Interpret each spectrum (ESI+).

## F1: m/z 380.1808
**Dominant (> 70 %)** 248.139 [C13H18N3O2+ from *n1ccc2ncc(CC(=O)CCCCC)n2c1=O]
**Minor (10–30 %)** 249.142
**Trace (≤ 10 %)** 149.057 [C4H9N2O4+] 150.067 [C7H8N3O+]
Result: Likely CCCCCC(=O)Cc1cnc2ccn(C3OC(CO)C(O)C3O)c(=O)n12 (C18H25N3O6, [M+H]+). Class: Pyrimidine nucleosides. Estimated probability 0.76. Observed at 3.6 min.
Structure candidates for C18H25N3O6 [M+H]+, most likely first: CCCCCC(=O)Cc1cnc2ccn(C3OC(CO)C(O)C3O)c(=O)n12 76%; something else 24%

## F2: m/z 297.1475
**Dominant (> 70 %)** 211.075 [C14H11O2+ (C5H10O lost)] 237.089 [C16H13O2+ (C3H8O lost)]
**Major (30–70 %)** 219.080 [C16H11O+ (C3H10O2 lost)] 223.074 [C15H11O2+ (C4H10O lost)] 233.094 [C17H13O+ (C2H8O2 lost)] 279.137 [C19H19O2+ (H2O lost)]
**Minor (10–30 %)** 107.047 183.082 [C13H11O+ (C6H10O2 lost)] 191.085 [C15H11+ (C4H10O3 lost)] 199.075 [C13H11O2+ (C6H10O lost)] 209.093 212.078 220.086 223.111 [C16H15O+ (C3H6O2 lost)] 225.089 [C15H13O2+ (C4H8O lost)] 233.130 238.096 261.128 [C19H17O+ (2 H2O lost)]
Result: Likely formula C19H20O3 ([M+H]+, ion C19H21O3+). A better scan would help confirm this. Estimated probability 0.82. Observed at 3.6 min.
Structure candidates for C19H20O3 [M+H]+, most likely first: acerogenin C, O=C1CCCCc2ccc(O)c(c2)Oc2ccc(cc2)CC1 7%; Acerogenin L, O=C1CCCCc2ccc(cc2)Oc2cc(ccc2O)CC1 6%; something else 87%

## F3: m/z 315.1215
**Dominant (> 70 %)** 149.059 [C9H9O2+ from *CCOC(=O)c1ccccc1]
**Minor (10–30 %)** 105.033 [C7H5O+ benzoyl] 107.049 [C7H7O+ from *C(=O)c1ccccc1]
**Trace (≤ 10 %)** 106.038 133.064 [C9H9O+ (C9H10O4 lost)] 150.062
Result: Likely Diethylene glycol dibenzoate, O=C(OCCOCCOC(=O)c1ccccc1)c1ccccc1 (C18H18O5, [M+H]+). A better scan would help confirm this. Estimated probability 0.84. Observed at 3.7 min.
Structure candidates for C18H18O5 [M+H]+, most likely first: Diethylene glycol dibenzoate, O=C(OCCOCCOC(=O)c1ccccc1)c1ccccc1 84%; something else 16%

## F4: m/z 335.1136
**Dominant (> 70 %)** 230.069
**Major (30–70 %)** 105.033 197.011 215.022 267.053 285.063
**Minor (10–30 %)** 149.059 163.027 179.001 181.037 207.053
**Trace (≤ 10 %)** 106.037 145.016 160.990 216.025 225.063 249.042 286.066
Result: Likely metal adduct ion. Estimated probability 0.52. Observed at 3.7 min.

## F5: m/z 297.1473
**Dominant (> 70 %)** 211.074 [C14H11O2+ (C5H10O lost)] 237.090 [C16H13O2+ (C3H8O lost)]
**Major (30–70 %)** 133.064 [C9H9O+ (C10H12O2 lost)] 197.012 199.074 [C13H11O2+ (C6H10O lost)] 215.022 219.079 [C16H11O+ (C3H10O2 lost)] 223.074 [C15H11O2+ (C4H10O lost)] 279.137 [C19H19O2+ (H2O lost)]
**Minor (10–30 %)** 107.050 [C7H7O+ (C12H14O2 lost)] 131.048 [C9H7O+ (C10H14O2 lost)] 132.057 194.072 195.080 [C14H11O+ (C5H10O2 lost)] 225.089 [C15H13O2+ (C4H8O lost)] 238.095 251.106 [C17H15O2+ (C2H6O lost)] 297.148 [C19H21O3+ precursor]
Result: Likely formula C19H20O3 ([M+H]+, ion C19H21O3+). Estimated probability 0.85. Observed at 3.8 min.

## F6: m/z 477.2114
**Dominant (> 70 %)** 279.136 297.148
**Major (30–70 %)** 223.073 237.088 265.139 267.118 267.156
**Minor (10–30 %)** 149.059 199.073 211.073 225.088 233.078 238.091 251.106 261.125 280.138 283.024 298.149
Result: Ion formula C25H33O9+; adduct and structure open. A better scan would help confirm this. Much of the strong signal is not assigned to this ion. Observed at 3.8 min.

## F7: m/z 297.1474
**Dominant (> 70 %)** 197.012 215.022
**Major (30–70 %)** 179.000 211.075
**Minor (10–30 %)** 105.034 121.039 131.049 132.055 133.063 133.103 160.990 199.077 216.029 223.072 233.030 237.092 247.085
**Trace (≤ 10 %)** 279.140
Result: Likely formula C19H20O3 ([M+H]+, ion C19H21O3+). Much of the strong signal is not assigned to this ion. Observed at 3.8 min.

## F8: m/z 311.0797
**Dominant (> 70 %)** 156.076 [C6H10N3O2+ from *Nc1cc(OC)nc(OC)n1]
**Major (30–70 %)** 108.044 [C6H6NO+] 156.011 [C6H6NO2S+ from *S(=O)(=O)c1ccc(N)cc1]
**Minor (10–30 %)** 92.050 [C6H6N+ from *c1ccc(N)cc1] 245.101 [C12H13N4O2+ (H2O2S lost)] 311.080 [C12H15N4O4S+ precursor]
**Trace (≤ 10 %)** 125.058 127.049 141.053 149.059 [C9H9O2+ (C3H6N4O2S lost)] 154.060 [C6H8N3O2+ from *Nc1cc(OC)nc(OC)n1] 155.069 157.079 173.058 218.021 230.077
Result: Likely Sulfadimethoxine, COc1cc(NS(=O)(=O)c2ccc(N)cc2)nc(OC)n1 (C12H14N4O4S, [M+H]+). Class: Benzene and substituted derivatives. Estimated probability 0.79. Observed at 3.8 min.
Structure candidates for C12H14N4O4S [M+H]+, most likely first: Sulfadimethoxine, COc1cc(NS(=O)(=O)c2ccc(N)cc2)nc(OC)n1 79%; sulphamoprine, COc1cc(OC)nc(NS(=O)(=O)c2ccc(N)cc2)n1 9%; Sulfadoxine, COc1ncnc(NS(=O)(=O)c2ccc(N)cc2)c1OC 5%; something else 7%

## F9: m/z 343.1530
**Dominant (> 70 %)** 105.034 [C7H5O+] 163.075 [C10H11O2+ (C10H12O3 lost)]
**Minor (10–30 %)** 164.077
**Trace (≤ 10 %)** 95.057 106.037 123.080 [C8H11O+] 181.048 [C9H9O4+ (C11H14O lost)] 197.011 215.021
Result: [M+H]+ of C20H22O5; best candidate, uncertain: Di(propylene glycol) dibenzoate, CC(COCC(C)OC(=O)c1ccccc1)OC(=O)c1ccccc1. Class: Benzene and substituted derivatives. Estimated probability 0.60. Observed at 4.1 min.
Structure candidates for C20H22O5 [M+H]+, most likely first: Di(propylene glycol) dibenzoate, CC(COCC(C)OC(=O)c1ccccc1)OC(=O)c1ccccc1 60%; 2-(2-benzoyloxypropoxy)propyl benzoate, CC(COC(=O)c1ccccc1)OCC(C)OC(=O)c1ccccc1 11%; 3-(3-benzoyloxypropoxy)propyl benzoate, O=C(OCCCOCCCOC(=O)c1ccccc1)c1ccccc1 10%; 2-(1-benzoyloxypropan-2-yloxy)propyl benzoate, CC(COC(=O)c1ccccc1)OC(C)COC(=O)c1ccccc1 9%; something else 10%

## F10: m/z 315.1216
**Dominant (> 70 %)** 149.059 [C9H9O2+ from *CCOC(=O)c1ccccc1]
**Minor (10–30 %)** 105.034 [C7H5O+ benzoyl] 211.073
**Trace (≤ 10 %)** 106.038 107.049 [C7H7O+ from *C(=O)c1ccccc1] 133.064 [C9H9O+ (C9H10O4 lost)] 150.062 237.092 [C16H13O2+ (C2H6O3 lost)]
Result: Likely Diethylene glycol dibenzoate, O=C(OCCOCCOC(=O)c1ccccc1)c1ccccc1 (C18H18O5, [M+H]+). A better scan would help confirm this. Estimated probability 0.73. Observed at 4.2 min.
Structure candidates for C18H18O5 [M+H]+, most likely first: Diethylene glycol dibenzoate, O=C(OCCOCCOC(=O)c1ccccc1)c1ccccc1 73%; something else 27%

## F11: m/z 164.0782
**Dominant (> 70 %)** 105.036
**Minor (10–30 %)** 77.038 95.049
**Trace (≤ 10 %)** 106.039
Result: Ion formula C10H11O2+; adduct and structure open. The selected precursor is its M+1 isotope peak. Observed at 4.4 min.

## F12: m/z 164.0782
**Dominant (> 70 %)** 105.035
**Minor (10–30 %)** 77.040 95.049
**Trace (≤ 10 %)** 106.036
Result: Ion formula C10H11O2+; adduct and structure open. The selected precursor is its M+1 isotope peak. Estimated probability 0.91. Observed at 4.4 min.

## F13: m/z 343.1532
**Dominant (> 70 %)** 105.033 [C7H5O+] 163.074 [C10H11O2+ (C10H12O3 lost)]
**Minor (10–30 %)** 164.075
**Trace (≤ 10 %)** 95.085 [C7H11+] 106.034 149.061 [C9H9O2+ (C11H14O3 lost)] 149.096 [C10H13O+ (C10H10O4 lost)]
Result: [M+H]+ of C20H22O5; best candidate, uncertain: Di(propylene glycol) dibenzoate, CC(COCC(C)OC(=O)c1ccccc1)OC(=O)c1ccccc1. Class: Benzene and substituted derivatives. Estimated probability 0.60. Observed at 4.5 min.
Structure candidates for C20H22O5 [M+H]+, most likely first: Di(propylene glycol) dibenzoate, CC(COCC(C)OC(=O)c1ccccc1)OC(=O)c1ccccc1 60%; 2-(2-benzoyloxypropoxy)propyl benzoate, CC(COC(=O)c1ccccc1)OCC(C)OC(=O)c1ccccc1 11%; 3-(3-benzoyloxypropoxy)propyl benzoate, O=C(OCCCOCCCOC(=O)c1ccccc1)c1ccccc1 10%; 2-(1-benzoyloxypropan-2-yloxy)propyl benzoate, CC(COC(=O)c1ccccc1)OC(C)COC(=O)c1ccccc1 9%; something else 10%

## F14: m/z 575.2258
**Dominant (> 70 %)** 337.104
**Minor (10–30 %)** 261.109 [C13H18NaO4+] 338.108 365.136
**Trace (≤ 10 %)** 262.110 339.110 366.138
Result: Ion formula probably C31H36NaO9+. Estimated probability 0.60. Observed at 4.5 min.

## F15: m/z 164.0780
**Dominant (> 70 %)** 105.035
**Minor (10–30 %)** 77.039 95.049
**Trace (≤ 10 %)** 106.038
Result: Ion formula C10H11O2+; adduct and structure open. The selected precursor is its M+1 isotope peak. Estimated probability 0.96. Observed at 4.5 min.

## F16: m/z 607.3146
**Dominant (> 70 %)** 387.205
**Major (30–70 %)** 369.195
**Minor (10–30 %)** 366.139 [C21H20NO5+] 388.209
**Trace (≤ 10 %)** 247.082 261.109 [C10H17N2O6+] 262.110 269.105 287.118 351.184 365.133 [C17H21N2O7+] 370.199 607.313 [C33H43N4O7+ precursor]
Result: Likely formula C33H42N4O7 ([M+H]+, ion C33H43N4O7+). A better scan would help confirm this. Estimated probability 0.76. Observed at 4.7 min.

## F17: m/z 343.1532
**Dominant (> 70 %)** 105.034 [C7H5O+] 163.075 [C10H11O2+ (C10H12O3 lost)]
**Minor (10–30 %)** 215.022
**Trace (≤ 10 %)** 109.102 [C8H13+] 149.060 [C9H9O2+ (C11H14O3 lost)] 164.079 197.011 247.084
Result: [M+H]+ of C20H22O5; best candidate, uncertain: Di(propylene glycol) dibenzoate, CC(COCC(C)OC(=O)c1ccccc1)OC(=O)c1ccccc1. Class: Benzene and substituted derivatives. Estimated probability 0.60. Observed at 4.7 min.
Structure candidates for C20H22O5 [M+H]+, most likely first: Di(propylene glycol) dibenzoate, CC(COCC(C)OC(=O)c1ccccc1)OC(=O)c1ccccc1 60%; 2-(2-benzoyloxypropoxy)propyl benzoate, CC(COC(=O)c1ccccc1)OCC(C)OC(=O)c1ccccc1 11%; 3-(3-benzoyloxypropoxy)propyl benzoate, O=C(OCCCOCCCOC(=O)c1ccccc1)c1ccccc1 10%; 2-(1-benzoyloxypropan-2-yloxy)propyl benzoate, CC(COC(=O)c1ccccc1)OC(C)COC(=O)c1ccccc1 9%; something else 10%

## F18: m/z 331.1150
**Dominant (> 70 %)** 149.059
**Minor (10–30 %)** 105.033 [C7H5O+] 150.062
**Trace (≤ 10 %)** 177.090 215.022 331.113 [C16H20NaO6+ precursor]
Result: Likely formula C16H20O6 ([M+Na]+, ion C16H20NaO6+). Estimated probability 0.84. Observed at 4.8 min.
Structure candidates for C16H20O6 [M+Na]+, most likely first: 2-[2-(2-prop-2-enoyloxyethoxy)ethoxy]ethyl benzoate, C=CC(=O)OCCOCCOCCOC(=O)c1ccccc1 9%; CCOC(=O)CC1(C2(c3ccccc3)OCCO2)OCCO1 8%; something else 83%

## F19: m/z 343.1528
**Dominant (> 70 %)** 105.033 [C7H5O+] 163.075 [C10H11O2+ (C10H12O3 lost)]
**Minor (10–30 %)** 106.036
**Trace (≤ 10 %)** 95.049 [C6H7O+] 119.085 [C9H11+] 121.104 164.078 165.088 179.000 197.013 215.053
Result: [M+H]+ of C20H22O5; best candidate, uncertain: Di(propylene glycol) dibenzoate, CC(COCC(C)OC(=O)c1ccccc1)OC(=O)c1ccccc1. Class: Benzene and substituted derivatives. Estimated probability 0.60. Observed at 4.8 min.
Structure candidates for C20H22O5 [M+H]+, most likely first: Di(propylene glycol) dibenzoate, CC(COCC(C)OC(=O)c1ccccc1)OC(=O)c1ccccc1 60%; 2-(2-benzoyloxypropoxy)propyl benzoate, CC(COC(=O)c1ccccc1)OCC(C)OC(=O)c1ccccc1 11%; 3-(3-benzoyloxypropoxy)propyl benzoate, O=C(OCCCOCCCOC(=O)c1ccccc1)c1ccccc1 10%; 2-(1-benzoyloxypropan-2-yloxy)propyl benzoate, CC(COC(=O)c1ccccc1)OC(C)COC(=O)c1ccccc1 9%; something else 10%

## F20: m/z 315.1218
**Dominant (> 70 %)** 149.059 [C9H9O2+ (C9H10O3 lost)]
**Major (30–70 %)** 105.034 [C7H5O+]
**Minor (10–30 %)** 150.063 209.059 [C14H9O2+ (C4H10O3 lost)]
**Trace (≤ 10 %)** 106.036 107.049 153.071 [C12H9+ (C6H10O5 lost)] 210.064 253.087 [C16H13O3+ (C2H6O2 lost)]
Result: [M+H]+ of C18H18O5; best candidate, uncertain: Diethylene glycol dibenzoate, O=C(OCCOCCOC(=O)c1ccccc1)c1ccccc1. Class: Benzene and substituted derivatives. Estimated probability 0.52. Observed at 4.9 min.
Structure candidates for C18H18O5 [M+H]+, most likely first: Diethylene glycol dibenzoate, O=C(OCCOCCOC(=O)c1ccccc1)c1ccccc1 52%; O=C(OCCOCCO)c1ccc(C(=O)c2ccccc2)cc1 (in silico) 8%; something else 40%

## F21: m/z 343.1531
**Dominant (> 70 %)** 105.032 [C7H5O+] 163.075 [C10H11O2+ (C10H12O3 lost)]
**Minor (10–30 %)** 156.078
**Trace (≤ 10 %)** 91.055 [C7H7+] 106.037 107.053 123.082 [C8H11O+] 141.057 [C7H9O3+] 154.064 164.078 201.095 215.022
Result: [M+H]+ of C20H22O5; best candidate, uncertain: Di(propylene glycol) dibenzoate, CC(COCC(C)OC(=O)c1ccccc1)OC(=O)c1ccccc1. Class: Benzene and substituted derivatives. Estimated probability 0.59. Observed at 4.9 min.
Structure candidates for C20H22O5 [M+H]+, most likely first: Di(propylene glycol) dibenzoate, CC(COCC(C)OC(=O)c1ccccc1)OC(=O)c1ccccc1 59%; 2-(2-benzoyloxypropoxy)propyl benzoate, CC(COC(=O)c1ccccc1)OCC(C)OC(=O)c1ccccc1 11%; 3-(3-benzoyloxypropoxy)propyl benzoate, O=C(OCCCOCCCOC(=O)c1ccccc1)c1ccccc1 10%; 2-(1-benzoyloxypropan-2-yloxy)propyl benzoate, CC(COC(=O)c1ccccc1)OC(C)COC(=O)c1ccccc1 9%; something else 11%

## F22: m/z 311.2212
**Dominant (> 70 %)** 149.060 [C9H9O2+ (C9H22O2 lost)]
**Major (30–70 %)** 105.033 [C7H5O+]
**Minor (10–30 %)** 235.087
**Trace (≤ 10 %)** 81.071 [C6H9+] 95.084 [C7H11+] 105.070 [C8H9+] 109.100 [C8H13+] 117.069 119.082 121.101 [C9H13+ (C9H18O4 lost)] 135.116 [C10H15+ (C8H16O4 lost)] 139.108 151.120 165.092 [C10H13O2+ (C8H18O2 lost)] 193.124 [C12H17O2+ (C6H14O2 lost)] 197.012 215.023 217.069
Result: Ion formula C18H31O4+; adduct and structure open. A better scan would help confirm this. Estimated probability 0.93. Observed at 5.0 min.

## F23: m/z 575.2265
**Dominant (> 70 %)** 337.104
**Major (30–70 %)** 261.109 [C13H18NaO4+]
**Minor (10–30 %)** 338.108 365.136
**Trace (≤ 10 %)** 247.087 262.114 285.097 366.141
Result: Ion formula probably C31H36NaO9+. Estimated probability 0.60. Observed at 5.0 min.

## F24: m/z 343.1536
**Dominant (> 70 %)** 105.034 [C7H5O+] 163.075 [C10H11O2+ (C10H12O3 lost)]
**Minor (10–30 %)** 149.060 [C9H9O2+ (C11H14O3 lost)]
**Trace (≤ 10 %)** 135.042 153.091 [C9H13O2+ (C11H10O3 lost)] 164.078 215.022
Result: [M+H]+ of C20H22O5; best candidate, uncertain: Di(propylene glycol) dibenzoate, CC(COCC(C)OC(=O)c1ccccc1)OC(=O)c1ccccc1. Class: Benzene and substituted derivatives. Estimated probability 0.60. Observed at 5.0 min.
Structure candidates for C20H22O5 [M+H]+, most likely first: Di(propylene glycol) dibenzoate, CC(COCC(C)OC(=O)c1ccccc1)OC(=O)c1ccccc1 60%; 2-(2-benzoyloxypropoxy)propyl benzoate, CC(COC(=O)c1ccccc1)OCC(C)OC(=O)c1ccccc1 11%; 3-(3-benzoyloxypropoxy)propyl benzoate, O=C(OCCCOCCCOC(=O)c1ccccc1)c1ccccc1 10%; 2-(1-benzoyloxypropan-2-yloxy)propyl benzoate, CC(COC(=O)c1ccccc1)OC(C)COC(=O)c1ccccc1 9%; something else 10%

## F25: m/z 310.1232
**Dominant (> 70 %)** 166.956 [C3H4O4PS+ (C9H21N lost)]
**Major (30–70 %)** 116.016 [C4H6NOS+ (C8H19O3P lost)]
**Minor (10–30 %)** 100.021 [C4H6NS+] 118.034 [C4H8NOS+ (C8H17O3P lost)] 184.965
**Trace (≤ 10 %)** 71.014 117.023 118.014 125.063 149.134 165.087 167.958 168.951 193.122 197.010 215.024
Result: Ion formula probably C12H25NO4PS+. Estimated probability 0.67. Observed at 5.0 min.
Structure candidates for C12H24NO4PS [M+H]+, most likely first: CCCCOP(=O)(OCCCC)SC=CC(=O)NC (in silico) 13%; something else 87%

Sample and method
Species: Homo sapiens
MS platform: maXis
Preparation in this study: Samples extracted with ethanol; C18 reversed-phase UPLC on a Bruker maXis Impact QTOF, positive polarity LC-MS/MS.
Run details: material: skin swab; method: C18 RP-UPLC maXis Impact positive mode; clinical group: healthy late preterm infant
